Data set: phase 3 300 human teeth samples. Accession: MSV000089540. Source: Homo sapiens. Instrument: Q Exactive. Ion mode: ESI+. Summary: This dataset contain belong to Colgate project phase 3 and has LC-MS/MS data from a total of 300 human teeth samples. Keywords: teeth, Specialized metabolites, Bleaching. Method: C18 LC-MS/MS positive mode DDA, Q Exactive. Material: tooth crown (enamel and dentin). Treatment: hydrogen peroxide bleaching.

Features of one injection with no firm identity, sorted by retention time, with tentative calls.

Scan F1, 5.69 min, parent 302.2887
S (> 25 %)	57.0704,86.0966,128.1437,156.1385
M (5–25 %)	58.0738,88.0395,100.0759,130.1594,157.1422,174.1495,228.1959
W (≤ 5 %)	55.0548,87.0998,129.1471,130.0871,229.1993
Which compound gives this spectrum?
C17H37N2O2+; most likely C17H36N2O2 as [M+H]+. No structure assigned. The selected precursor is its M+1 isotope peak.

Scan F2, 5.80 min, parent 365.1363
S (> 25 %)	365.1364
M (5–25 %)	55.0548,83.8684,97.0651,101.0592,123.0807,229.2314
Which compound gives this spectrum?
Ion formula C20H22NaO5+; adduct and structure open. A better scan would help confirm this.
Annotated peaks: 55.0548 C4H7+; 97.0651 C6H9O+; 101.0592 C5H9O2+; 123.0807 C8H11O+; 365.1364 precursor

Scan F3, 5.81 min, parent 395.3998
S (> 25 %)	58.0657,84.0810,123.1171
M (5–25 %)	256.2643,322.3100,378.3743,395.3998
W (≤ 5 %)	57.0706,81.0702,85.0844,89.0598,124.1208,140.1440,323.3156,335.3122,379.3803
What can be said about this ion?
Likely N-(2,2,6,6-tetramethylpiperidin-4-yl)hexadecanamide, CCCCCCCCCCCCCCCC(=O)NC1CC(C)(C)NC(C)(C)C1 or a close isomer (C25H50N2O, [M+H]+). Class: Fatty Acyls.
Structure candidates for C25H50N2O [M+H]+, most likely first: N-(2,2,6,6-tetramethylpiperidin-4-yl)hexadecanamide, CCCCCCCCCCCCCCCC(=O)NC1CC(C)(C)NC(C)(C)C1, p=70%; something else, p=30%
Annotated peaks: 58.0657 C3H8N+; 84.0810 C5H10N+; 123.1171 C9H15+; 256.2643 C16H34NO+ (loss of C9H17N); 322.3100 C21H40NO+ (loss of C4H11N); 378.3743 C25H48NO+ (loss of NH3); 395.3998 precursor
